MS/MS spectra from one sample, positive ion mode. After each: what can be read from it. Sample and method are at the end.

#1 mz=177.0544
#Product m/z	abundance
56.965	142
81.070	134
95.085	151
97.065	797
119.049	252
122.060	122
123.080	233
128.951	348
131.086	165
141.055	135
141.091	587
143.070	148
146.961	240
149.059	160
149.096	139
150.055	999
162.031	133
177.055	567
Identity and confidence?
Reads as calcium adduct ion (CaC4H13N2O3+). It comes off at 0.7 min.

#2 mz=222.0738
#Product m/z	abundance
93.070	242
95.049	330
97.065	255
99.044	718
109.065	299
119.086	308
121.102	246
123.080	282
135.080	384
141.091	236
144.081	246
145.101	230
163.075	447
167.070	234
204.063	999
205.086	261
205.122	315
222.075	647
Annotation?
Precursor loses H2O to 204.063. Ion C9H13NNaO4+, likely [M+Na]+ of C9H13NO4; structure open. A better scan would help confirm this. It comes off at 0.8 min.

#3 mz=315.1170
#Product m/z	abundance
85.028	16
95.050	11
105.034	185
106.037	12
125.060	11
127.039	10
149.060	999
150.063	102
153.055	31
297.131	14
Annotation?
Formula candidates: C13H19N2O7+ (score 0.16, explains 95%). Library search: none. It comes off at 0.8 min.

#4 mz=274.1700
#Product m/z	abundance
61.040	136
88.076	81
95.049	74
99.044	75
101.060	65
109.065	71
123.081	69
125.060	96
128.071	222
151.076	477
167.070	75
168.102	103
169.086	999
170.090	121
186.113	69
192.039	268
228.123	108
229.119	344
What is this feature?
No formula scored well. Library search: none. It comes off at 0.8 min.

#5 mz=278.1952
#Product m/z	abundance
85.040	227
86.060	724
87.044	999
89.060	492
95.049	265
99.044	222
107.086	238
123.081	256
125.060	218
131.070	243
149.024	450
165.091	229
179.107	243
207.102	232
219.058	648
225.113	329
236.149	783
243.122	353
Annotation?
Precursor loses C3H6 to 236.149. Best ion formula, uncertain: C13H28NO5+. Another ion of the same compound would help confirm this. It comes off at 0.8 min.

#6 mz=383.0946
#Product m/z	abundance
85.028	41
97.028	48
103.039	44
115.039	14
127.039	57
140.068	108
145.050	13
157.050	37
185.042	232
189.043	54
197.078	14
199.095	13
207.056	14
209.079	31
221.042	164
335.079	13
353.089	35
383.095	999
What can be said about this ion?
Precursor loses C6H10O5 to 221.042. [M+Na]+ of C15H20O10; a weak lead is COC(=O)c1cc(O)c(OC)c(OC2OC(CO)C(O)C(O)C2O)c1 or something close to it. It comes off at 0.8 min.

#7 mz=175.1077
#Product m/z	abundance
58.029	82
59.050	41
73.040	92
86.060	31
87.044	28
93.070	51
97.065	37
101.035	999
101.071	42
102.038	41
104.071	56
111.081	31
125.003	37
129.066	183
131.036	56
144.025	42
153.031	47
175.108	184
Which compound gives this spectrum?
Precursor loses C2H6O to 129.066. Ion C7H15N2O3+, likely [M+H]+ of C7H14N2O3; structure open. It comes off at 0.8 min.
Ranked candidates for C7H14N2O3 [M+H]+: 4,5-diethoxyimidazolidin-2-one, CCOC1NC(=O)NC1OCC, p=0.34; not listed, p=0.66

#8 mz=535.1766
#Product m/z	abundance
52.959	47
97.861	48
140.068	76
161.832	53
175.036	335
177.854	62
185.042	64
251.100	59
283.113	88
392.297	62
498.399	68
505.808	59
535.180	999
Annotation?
Ion C25H26F3N4O6+, likely [M+H]+ of C25H25F3N4O6; structure open. A better scan would help confirm this. It comes off at 0.8 min.
Ranked candidates for C25H25F3N4O6 [M+H]+: O=[N+]([O-])c1cn2c(n1)OC(COc1ccc(N3CCC(OCc4ccc(OC(F)(F)F)cc4)CC3)cc1)C2, p=0.45; not listed, p=0.55

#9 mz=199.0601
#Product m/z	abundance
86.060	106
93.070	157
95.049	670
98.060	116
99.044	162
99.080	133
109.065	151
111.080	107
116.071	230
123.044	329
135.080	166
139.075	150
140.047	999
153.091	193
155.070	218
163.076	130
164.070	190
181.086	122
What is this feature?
Precursor loses CO2 to 155.070. Ion C9H11O5+, likely [M+H]+ of C9H10O5; structure open. A better scan would help confirm this. It comes off at 0.8 min.
Ranked candidates for C9H10O5 [M+H]+: Syringic acid, COc1cc(C(=O)O)cc(OC)c1O, p=0.30; 3-Hydroxy-4,5-dimethoxybenzoic acid, COc1cc(C(=O)O)cc(O)c1OC, p=0.14; not listed, p=0.56

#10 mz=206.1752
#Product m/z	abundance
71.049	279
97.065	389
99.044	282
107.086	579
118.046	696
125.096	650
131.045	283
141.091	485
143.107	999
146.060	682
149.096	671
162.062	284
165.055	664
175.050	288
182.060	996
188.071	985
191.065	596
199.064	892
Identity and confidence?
Ion C10H24NO3+, likely [M+NH4]+ of C10H20O3; structure open. Much of the strong signal is not assigned to this ion. It comes off at 0.8 min.

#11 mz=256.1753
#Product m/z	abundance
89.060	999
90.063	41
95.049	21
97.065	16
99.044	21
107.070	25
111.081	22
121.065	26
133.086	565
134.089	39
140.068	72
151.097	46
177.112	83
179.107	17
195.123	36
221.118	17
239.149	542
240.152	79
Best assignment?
Precursor loses NH3 to 239.149. Likely pentaethylene glycol, OCCOCCOCCOCCOCCO (C10H22O6, [M+NH4]+). Likely class: Organooxygen compounds. It comes off at 0.8 min.
Ranked candidates for C10H22O6 [M+NH4]+: pentaethylene glycol, OCCOCCOCCOCCOCCO, p=0.89; not listed, p=0.11

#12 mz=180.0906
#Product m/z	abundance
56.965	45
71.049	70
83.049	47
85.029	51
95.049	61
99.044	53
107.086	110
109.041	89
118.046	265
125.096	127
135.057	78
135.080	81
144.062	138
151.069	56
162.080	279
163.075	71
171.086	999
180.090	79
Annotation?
Precursor loses H2O to 162.080. Small ions: 107.086 C8H11+. No formula scored well. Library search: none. It comes off at 0.8 min.

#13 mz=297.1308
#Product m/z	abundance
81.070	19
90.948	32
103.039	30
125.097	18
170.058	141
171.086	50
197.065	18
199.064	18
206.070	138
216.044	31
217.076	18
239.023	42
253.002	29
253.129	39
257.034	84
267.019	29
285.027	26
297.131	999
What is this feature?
Best ion formula, uncertain: C13H22NaO6+. The call may need more than this one scan. It comes off at 0.9 min.

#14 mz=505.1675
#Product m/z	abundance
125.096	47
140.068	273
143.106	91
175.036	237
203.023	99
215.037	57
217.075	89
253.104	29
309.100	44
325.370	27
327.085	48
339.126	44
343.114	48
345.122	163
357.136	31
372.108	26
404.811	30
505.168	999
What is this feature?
Precursor loses C6H10O5 to 343.114. Best ion formula, uncertain: C23H30NaO11+. It comes off at 0.9 min.

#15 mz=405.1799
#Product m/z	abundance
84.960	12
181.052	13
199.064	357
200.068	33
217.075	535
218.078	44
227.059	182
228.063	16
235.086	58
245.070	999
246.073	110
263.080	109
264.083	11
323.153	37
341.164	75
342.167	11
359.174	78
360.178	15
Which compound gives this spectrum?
Formula candidates: C16H29N4O6S+ (score 0.15, explains 96%). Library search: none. It comes off at 0.9 min.

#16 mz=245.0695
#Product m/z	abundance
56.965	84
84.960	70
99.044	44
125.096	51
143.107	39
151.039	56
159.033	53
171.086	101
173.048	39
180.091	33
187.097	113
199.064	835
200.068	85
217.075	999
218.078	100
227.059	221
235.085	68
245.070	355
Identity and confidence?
Reads as metal adduct ion. It comes off at 0.9 min.

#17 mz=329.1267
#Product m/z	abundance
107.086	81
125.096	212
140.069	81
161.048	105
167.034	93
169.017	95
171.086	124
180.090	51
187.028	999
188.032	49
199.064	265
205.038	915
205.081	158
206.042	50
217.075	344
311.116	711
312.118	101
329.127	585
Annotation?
Precursor loses H2O to 311.116. Small ions: 107.086 C8H11+. No formula scored well. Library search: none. It comes off at 0.9 min.

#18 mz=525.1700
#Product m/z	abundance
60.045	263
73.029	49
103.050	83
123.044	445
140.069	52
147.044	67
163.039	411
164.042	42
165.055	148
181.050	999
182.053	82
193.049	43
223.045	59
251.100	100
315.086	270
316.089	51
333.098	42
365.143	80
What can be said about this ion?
Small ions: 60.045 C2H6NO+. Formula candidates: C23H29N2O12+ (score 0.11, explains 97%). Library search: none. It comes off at 0.9 min.

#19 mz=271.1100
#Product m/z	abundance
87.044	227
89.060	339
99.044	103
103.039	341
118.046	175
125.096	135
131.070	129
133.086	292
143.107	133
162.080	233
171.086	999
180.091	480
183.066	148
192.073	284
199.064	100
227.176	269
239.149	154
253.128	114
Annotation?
Small ions: 103.039 C4H7O3+, 89.060 C4H9O2+, 87.044 C4H7O2+. No formula scored well. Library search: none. It comes off at 0.9 min.

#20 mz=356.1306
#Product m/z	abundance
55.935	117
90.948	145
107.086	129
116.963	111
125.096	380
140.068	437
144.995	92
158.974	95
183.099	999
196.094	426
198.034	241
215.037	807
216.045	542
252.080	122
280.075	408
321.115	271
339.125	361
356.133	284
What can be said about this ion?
Reads as iron adduct ion (FeC16H28O5+). A better scan would help confirm this. It comes off at 0.9 min.

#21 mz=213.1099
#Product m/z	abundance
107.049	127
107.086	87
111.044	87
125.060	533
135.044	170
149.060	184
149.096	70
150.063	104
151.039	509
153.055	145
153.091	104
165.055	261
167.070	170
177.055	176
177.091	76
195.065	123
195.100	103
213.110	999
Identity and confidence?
Precursor loses H2O to 195.100. Best ion formula, uncertain: C9H18NaO4+. The call may need more than this one scan. It comes off at 0.9 min.

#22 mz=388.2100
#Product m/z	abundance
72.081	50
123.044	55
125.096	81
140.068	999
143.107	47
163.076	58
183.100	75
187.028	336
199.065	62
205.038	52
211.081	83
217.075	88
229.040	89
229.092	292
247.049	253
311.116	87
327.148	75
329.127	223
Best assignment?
Best ion formula, uncertain: C22H30NO5+. A better scan would help confirm this. It comes off at 0.9 min.

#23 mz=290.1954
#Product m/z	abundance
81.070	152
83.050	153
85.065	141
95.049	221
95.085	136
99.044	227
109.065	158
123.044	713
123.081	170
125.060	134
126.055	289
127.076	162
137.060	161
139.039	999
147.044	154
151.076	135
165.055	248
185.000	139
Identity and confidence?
Best ion formula, uncertain: C14H28NO5+. A better scan would help confirm this. It comes off at 1.0 min.

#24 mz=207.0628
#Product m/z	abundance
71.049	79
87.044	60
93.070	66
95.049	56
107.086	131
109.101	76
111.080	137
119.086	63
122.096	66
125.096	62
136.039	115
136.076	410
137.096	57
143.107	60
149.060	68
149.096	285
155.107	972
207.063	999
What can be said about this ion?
Best ion formula, uncertain: C9H12NaO4+. Much of the strong signal is not assigned to this ion. It comes off at 1.0 min.

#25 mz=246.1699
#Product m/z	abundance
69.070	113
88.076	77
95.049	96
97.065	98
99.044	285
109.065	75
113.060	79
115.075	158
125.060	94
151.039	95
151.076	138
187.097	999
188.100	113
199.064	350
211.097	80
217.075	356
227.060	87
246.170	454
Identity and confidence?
Precursor loses C3H9N to 187.097. Ion C12H24NO4+, likely [M]+ of C12H24NO4; structure open. It comes off at 1.0 min.
Ranked candidates for C12H24NO4 [M]+: 2-(6-carboxyhexanoyloxy)ethyl-trimethylazanium, C[N+](C)(C)CCOC(=O)CCCCCC(=O)O (in silico), p=0.12; not listed, p=0.88

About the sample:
Source: Homo sapiens
Instrument: Q Exactive
This injection: extract: ethanol-water (9:1); time: day 2; material: oral cavity swab; method: C18 reverse phase, positive ESI, Q Exactive
